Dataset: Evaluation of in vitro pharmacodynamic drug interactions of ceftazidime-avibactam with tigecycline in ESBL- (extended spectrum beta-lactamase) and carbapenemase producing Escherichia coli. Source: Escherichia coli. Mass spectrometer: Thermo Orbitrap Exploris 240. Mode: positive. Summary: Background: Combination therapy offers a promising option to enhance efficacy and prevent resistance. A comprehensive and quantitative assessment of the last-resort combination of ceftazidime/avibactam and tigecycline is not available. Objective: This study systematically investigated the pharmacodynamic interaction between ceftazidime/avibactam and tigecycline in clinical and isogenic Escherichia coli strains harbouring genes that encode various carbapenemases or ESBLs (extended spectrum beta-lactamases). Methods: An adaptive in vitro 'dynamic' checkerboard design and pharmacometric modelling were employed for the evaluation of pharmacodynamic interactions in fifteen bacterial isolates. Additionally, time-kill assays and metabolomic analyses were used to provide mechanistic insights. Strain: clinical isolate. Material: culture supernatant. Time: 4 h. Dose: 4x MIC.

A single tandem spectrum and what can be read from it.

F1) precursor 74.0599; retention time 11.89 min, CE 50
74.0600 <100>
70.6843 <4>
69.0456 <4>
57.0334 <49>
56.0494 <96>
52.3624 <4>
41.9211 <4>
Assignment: Composition C3H8NO+; not identified further.
Assigned peaks: 56.0494 C3H6N+; 57.0334 C3H5O+; 74.0600 precursor
Chance of each structure for C3H7NO [M+H]+: 8% Propanamide, CCC(N)=O; 8% N-Methylacetamide, CNC(C)=O; 8% 2-aminoprop-2-en-1-ol, C=C(N)CO; 8% Aminoacetone, CC(=O)CN; 7% 3-aminoprop-2-en-1-ol, NC=CCO; 61% something else
